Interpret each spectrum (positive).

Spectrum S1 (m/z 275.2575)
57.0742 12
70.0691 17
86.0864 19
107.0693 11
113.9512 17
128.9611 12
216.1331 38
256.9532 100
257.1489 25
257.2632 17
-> Ion formula probably C16H35O3+. A better scan would help confirm this. tR 1.9 min.

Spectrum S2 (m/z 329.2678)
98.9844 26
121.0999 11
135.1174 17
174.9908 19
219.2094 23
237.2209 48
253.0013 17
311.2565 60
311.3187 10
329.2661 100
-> Mass differences fit H2O to 311.2565. No confident formula. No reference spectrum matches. tR 1.9 min.

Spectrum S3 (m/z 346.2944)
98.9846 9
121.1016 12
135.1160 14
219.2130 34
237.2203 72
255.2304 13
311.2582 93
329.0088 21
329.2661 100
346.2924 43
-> The ion is C19H40NO4+. Likely class: Glycerolipids. tR 1.9 min.
Fragment ions: 346.2924 precursor | 311.2582 C19H35O3+ (H2O + NH3 lost) | 255.2304 C16H31O2+ (C3H9NO2 lost) | 237.2203 C16H29O+ | 135.1160 C10H15+ | 121.1016 C9H13+

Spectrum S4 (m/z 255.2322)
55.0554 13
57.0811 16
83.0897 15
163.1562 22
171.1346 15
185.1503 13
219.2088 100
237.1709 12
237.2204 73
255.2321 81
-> Likely formula C16H30O2 ([M+H]+, ion C16H31O2+). tR 2.1 min.

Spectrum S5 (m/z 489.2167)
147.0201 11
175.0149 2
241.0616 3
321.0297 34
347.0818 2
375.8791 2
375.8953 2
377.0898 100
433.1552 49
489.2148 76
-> Ion formula probably C23H39O7P2+. Another ion of the same compound would help confirm this. tR 2.1 min.
Fragment ions: 489.2148 precursor | 433.1552 C19H31O7P2+ (C4H8 lost) | 377.0898 C15H23O7P2+ | 321.0297 C11H15O7P2+ | 147.0201 C5H8O3P+

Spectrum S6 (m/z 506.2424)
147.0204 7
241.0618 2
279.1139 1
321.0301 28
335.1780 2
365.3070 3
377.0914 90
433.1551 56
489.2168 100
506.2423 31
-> Likely formula C23H38O7P2 ([M+NH4]+, ion C23H42NO7P2+). tR 2.1 min.
Fragment ions: 506.2423 precursor | 489.2168 C23H39O7P2+ (NH3 lost) | 433.1551 C19H31O7P2+ (C4H11N lost) | 377.0914 C15H23O7P2+ | 147.0204 C5H8O3P+
Structure candidates for C23H38O7P2 [M+NH4]+, most likely first: CC(C)(C)c1cc(C(C)(C)C)c(OP2OCC3(CO2)COP(=O)(O)OC3)c(C(C)(C)C)c1 (in silico), p=0.18 | none of these, p=0.82

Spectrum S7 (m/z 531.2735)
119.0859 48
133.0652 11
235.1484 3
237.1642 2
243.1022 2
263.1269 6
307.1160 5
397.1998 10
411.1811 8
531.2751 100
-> Ion formula probably C33H39O6+. Another ion of the same compound would help confirm this. tR 2.1 min.
Fragment ions: 531.2751 precursor | 411.1811 C24H27O6+ | 397.1998 C24H29O5+ | 307.1160 C16H19O6+ | 263.1269 C15H19O4+ | 243.1022 C15H15O3+ | 235.1484 C18H19+ | 133.0652 C9H9O+ | 119.0859 C9H11+

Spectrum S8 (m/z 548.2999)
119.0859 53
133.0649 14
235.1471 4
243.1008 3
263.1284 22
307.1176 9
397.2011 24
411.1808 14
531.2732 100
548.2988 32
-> Likely formula C33H38O6 ([M+NH4]+, ion C33H42NO6+). tR 2.1 min.
Fragment ions: 548.2988 precursor | 531.2732 C33H39O6+ (NH3 lost) | 411.1808 C24H27O6+ | 397.2011 C24H29O5+ | 307.1176 C16H19O6+ | 263.1284 C15H19O4+ | 235.1471 C18H19+ | 133.0649 C9H9O+ | 119.0859 C9H11+

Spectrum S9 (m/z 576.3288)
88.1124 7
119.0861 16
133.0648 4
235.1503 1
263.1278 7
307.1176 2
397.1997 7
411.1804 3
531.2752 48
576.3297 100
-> By mass alone: 119.0861 C9H11+, 88.1124 C5H14N+. No confident formula. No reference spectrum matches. tR 2.1 min.

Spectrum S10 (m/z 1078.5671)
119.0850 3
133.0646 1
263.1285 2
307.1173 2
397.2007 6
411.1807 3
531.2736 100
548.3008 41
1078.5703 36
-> Ion formula probably C66H80NO12+. Another ion of the same compound would help confirm this. Much of the strong signal is not assigned to this ion. tR 2.1 min.

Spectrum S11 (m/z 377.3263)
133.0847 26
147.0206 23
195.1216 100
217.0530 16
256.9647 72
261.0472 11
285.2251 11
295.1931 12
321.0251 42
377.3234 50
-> Likely formula C21H44O5 ([M+H]+, ion C21H45O5+). tR 2.1 min.

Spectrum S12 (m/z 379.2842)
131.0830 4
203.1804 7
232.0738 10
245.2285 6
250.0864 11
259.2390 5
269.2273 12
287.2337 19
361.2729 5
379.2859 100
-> The ion is C23H39O4+. A better scan would help confirm this. tR 2.2 min.

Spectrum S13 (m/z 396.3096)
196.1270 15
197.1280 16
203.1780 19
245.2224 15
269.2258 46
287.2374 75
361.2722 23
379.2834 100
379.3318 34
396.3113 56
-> A weak lead: MG 20:4, C23H38O4, [M+NH4]+. tR 2.2 min.
Fragment ions: 396.3113 precursor | 379.2834 C23H39O4+ (NH3 lost) | 361.2722 C23H37O3+ (H2O + NH3 lost) | 287.2374 C20H31O+ | 269.2258 C20H29+

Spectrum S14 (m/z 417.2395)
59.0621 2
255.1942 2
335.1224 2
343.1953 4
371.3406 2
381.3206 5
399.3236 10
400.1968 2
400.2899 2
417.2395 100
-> The ion is C23H38KO4+. Another ion of the same compound would help confirm this. tR 2.2 min.

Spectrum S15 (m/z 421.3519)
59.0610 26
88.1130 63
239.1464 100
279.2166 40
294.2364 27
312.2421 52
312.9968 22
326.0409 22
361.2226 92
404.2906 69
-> By mass alone: 59.0610 C2H7N2+. No confident formula. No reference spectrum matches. tR 2.2 min.

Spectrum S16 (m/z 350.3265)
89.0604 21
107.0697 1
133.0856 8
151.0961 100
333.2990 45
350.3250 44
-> [M+NH4]+ of C19H40O4; a weak lead is 2-[2-(2-tridecoxyethoxy)ethoxy]ethanol, CCCCCCCCCCCCCOCCOCCOCCO or something close to it. Likely class: Organooxygen compounds. tR 2.2 min.
Fragment ions: 350.3250 precursor | 333.2990 C19H41O4+ (NH3 lost) | 151.0961 C6H15O4+
Structure candidates for C19H40O4 [M+NH4]+, most likely first: 2-[2-(2-tridecoxyethoxy)ethoxy]ethanol, CCCCCCCCCCCCCOCCOCCOCCO, p=0.51 | none of these, p=0.49

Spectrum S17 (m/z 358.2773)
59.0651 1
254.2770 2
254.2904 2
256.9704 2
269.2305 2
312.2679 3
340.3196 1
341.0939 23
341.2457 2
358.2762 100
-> Ion formula probably C20H40NO2S+. tR 2.3 min.

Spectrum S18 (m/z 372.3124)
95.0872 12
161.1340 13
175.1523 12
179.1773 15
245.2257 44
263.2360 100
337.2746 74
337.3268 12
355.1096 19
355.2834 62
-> Mass differences fit H2O + NH3 to 337.2746. Candidate ion formulas, none certain: C21H42NO4+, score 0.56. If C21H42NO4+: peaks explained: 355.2834 C21H39O4+, 337.2746 C21H37O3+, 263.2360 C18H31O+, 245.2257 C18H29+. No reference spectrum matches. tR 2.3 min.

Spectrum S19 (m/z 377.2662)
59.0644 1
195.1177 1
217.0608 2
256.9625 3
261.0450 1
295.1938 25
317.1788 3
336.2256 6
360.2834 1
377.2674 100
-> The ion is C21H38NaO4+. Another ion of the same compound would help confirm this. tR 2.3 min.

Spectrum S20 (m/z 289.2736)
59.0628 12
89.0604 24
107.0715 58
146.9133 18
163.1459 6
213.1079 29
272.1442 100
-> The ion is C17H37O3+. A better scan would help confirm this. tR 2.4 min.

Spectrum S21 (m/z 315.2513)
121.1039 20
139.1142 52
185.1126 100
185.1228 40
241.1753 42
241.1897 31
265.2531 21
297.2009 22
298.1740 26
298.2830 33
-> Ion formula probably C18H35O4+. tR 2.4 min.

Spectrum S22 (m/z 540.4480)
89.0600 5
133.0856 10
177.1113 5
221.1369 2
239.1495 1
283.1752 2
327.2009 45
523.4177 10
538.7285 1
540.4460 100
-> Likely formula C28H58O8 ([M+NH4]+, ion C28H62NO8+). tR 2.4 min.
Fragment ions: 540.4460 precursor | 523.4177 C28H59O8+ (NH3 lost) | 327.2009 C14H31O8+
Structure candidates for C28H58O8 [M+NH4]+, most likely first: CCCCCCCCCCCCCCOCCOCCOCCOCCOCCOCCOCCO, p=0.26 | CCCCCCCCCCCCC(C)OCCOCCOCCOCCOCCOCCOCCO (in silico), p=0.06 | none of these, p=0.68

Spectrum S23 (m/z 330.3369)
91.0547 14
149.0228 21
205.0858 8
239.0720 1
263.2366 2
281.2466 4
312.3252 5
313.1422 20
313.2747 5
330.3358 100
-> Ion formula probably C20H44NO2+. tR 2.5 min.

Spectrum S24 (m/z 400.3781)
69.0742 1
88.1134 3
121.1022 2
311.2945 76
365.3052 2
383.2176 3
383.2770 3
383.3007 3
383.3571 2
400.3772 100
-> Ion formula probably C24H50NO3+. A better scan would help confirm this. tR 2.5 min.
Fragment ions: 400.3772 precursor | 311.2945 C20H39O2+ (C4H11NO lost)

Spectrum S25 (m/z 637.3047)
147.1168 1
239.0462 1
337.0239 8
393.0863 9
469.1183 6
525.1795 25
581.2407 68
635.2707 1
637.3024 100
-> Ion formula probably C33H51O8P2+. Another ion of the same compound would help confirm this. tR 2.5 min.
Fragment ions: 637.3024 precursor | 581.2407 C29H43O8P2+ (C4H8 lost) | 525.1795 C25H35O8P2+ | 469.1183 C21H27O8P2+ | 393.0863 C15H23O8P2+

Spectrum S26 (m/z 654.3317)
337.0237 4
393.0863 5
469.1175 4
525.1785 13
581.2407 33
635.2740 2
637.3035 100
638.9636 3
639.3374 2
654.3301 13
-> Tentatively CC(C)(C)c1ccc(OP2(=O)OCC3(CO2)COP(=O)(Oc2ccc(C(C)(C)C)cc2C(C)(C)C)OC3)c(C(C)(C)C)c1 (C33H50O8P2, [M+NH4]+). tR 2.5 min.
Fragment ions: 654.3301 precursor | 637.3035 C33H51O8P2+ (NH3 lost) | 581.2407 C29H43O8P2+ (C4H11N lost) | 525.1785 C25H35O8P2+ | 469.1175 C21H27O8P2+ | 393.0863 C15H23O8P2+ | 337.0237 C11H15O8P2+
Structure candidates for C33H50O8P2 [M+NH4]+, most likely first: CC(C)(C)c1ccc(OP2(=O)OCC3(CO2)COP(=O)(Oc2ccc(C(C)(C)C)cc2C(C)(C)C)OC3)c(C(C)(C)C)c1, p=0.63 | none of these, p=0.37

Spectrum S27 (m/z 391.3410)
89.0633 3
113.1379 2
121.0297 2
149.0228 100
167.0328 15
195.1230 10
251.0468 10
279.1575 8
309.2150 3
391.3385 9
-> The ion is C22H47O5+. Another ion of the same compound would help confirm this. tR 2.6 min.

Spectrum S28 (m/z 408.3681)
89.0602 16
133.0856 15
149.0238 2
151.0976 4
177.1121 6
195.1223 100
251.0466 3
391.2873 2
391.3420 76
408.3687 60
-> [M+NH4]+ of C22H46O5; a weak lead is 2-[2-[2-(2-tetradecoxyethoxy)ethoxy]ethoxy]ethanol, CCCCCCCCCCCCCCOCCOCCOCCOCCO or something close to it. Likely class: Organooxygen compounds. tR 2.6 min.
Fragment ions: 408.3687 precursor | 391.3420 C22H47O5+ (NH3 lost) | 195.1223 C8H19O5+
Structure candidates for C22H46O5 [M+NH4]+, most likely first: 2-[2-[2-(2-tetradecoxyethoxy)ethoxy]ethoxy]ethanol, CCCCCCCCCCCCCCOCCOCCOCCOCCO, p=0.51 | none of these, p=0.49

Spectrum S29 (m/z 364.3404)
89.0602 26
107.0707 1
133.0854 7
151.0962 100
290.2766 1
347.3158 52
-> Likely 2-[2-(2-tetradecoxyethoxy)ethoxy]ethanol, CCCCCCCCCCCCCCOCCOCCOCCO or a close isomer (C20H42O4, [M+NH4]+). Likely class: Organooxygen compounds. tR 2.8 min.
Fragment ions: 347.3158 C20H43O4+ (NH3 lost) | 151.0962 C6H15O4+
Structure candidates for C20H42O4 [M+NH4]+, most likely first: 2-[2-(2-tetradecoxyethoxy)ethoxy]ethanol, CCCCCCCCCCCCCCOCCOCCOCCO, p=0.72 | none of these, p=0.28

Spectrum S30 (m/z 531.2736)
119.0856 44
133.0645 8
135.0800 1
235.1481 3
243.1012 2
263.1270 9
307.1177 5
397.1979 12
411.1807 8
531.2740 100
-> Ion formula probably C33H39O6+. Another ion of the same compound would help confirm this. tR 2.8 min.
Fragment ions: 531.2740 precursor | 411.1807 C24H27O6+ | 307.1177 C16H19O6+ | 263.1270 C15H19O4+ | 235.1481 C18H19+ | 133.0645 C9H9O+ | 119.0856 C9H11+

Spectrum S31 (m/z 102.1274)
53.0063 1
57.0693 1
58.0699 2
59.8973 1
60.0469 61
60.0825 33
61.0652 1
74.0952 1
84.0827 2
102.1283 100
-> Ion formula probably C6H16N+. tR 2.9 min.

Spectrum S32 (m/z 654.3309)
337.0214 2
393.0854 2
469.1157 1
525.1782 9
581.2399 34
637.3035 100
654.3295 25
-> Tentatively CC(C)(C)c1ccc(OP2(=O)OCC3(CO2)COP(=O)(Oc2ccc(C(C)(C)C)cc2C(C)(C)C)OC3)c(C(C)(C)C)c1 (C33H50O8P2, [M+NH4]+). tR 2.9 min.
Fragment ions: 654.3295 precursor | 637.3035 C33H51O8P2+ (NH3 lost) | 581.2399 C29H43O8P2+ (C4H11N lost) | 525.1782 C25H35O8P2+
Structure candidates for C33H50O8P2 [M+NH4]+, most likely first: CC(C)(C)c1ccc(OP2(=O)OCC3(CO2)COP(=O)(Oc2ccc(C(C)(C)C)cc2C(C)(C)C)OC3)c(C(C)(C)C)c1, p=0.63 | none of these, p=0.37

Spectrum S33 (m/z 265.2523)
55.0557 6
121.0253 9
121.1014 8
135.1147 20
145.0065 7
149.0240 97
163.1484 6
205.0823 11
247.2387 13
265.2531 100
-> Ion formula probably C18H33O+. Another ion of the same compound would help confirm this. tR 2.9 min.

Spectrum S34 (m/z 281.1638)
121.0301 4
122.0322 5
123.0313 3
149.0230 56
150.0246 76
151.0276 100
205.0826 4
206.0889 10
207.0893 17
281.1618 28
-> Ion formula probably C16H23O4+. What was isolated is the M+2 isotope of that ion. tR 3.0 min.

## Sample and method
This injection: run type: pooled QC; method: positive mode QTOF lipidomics
Data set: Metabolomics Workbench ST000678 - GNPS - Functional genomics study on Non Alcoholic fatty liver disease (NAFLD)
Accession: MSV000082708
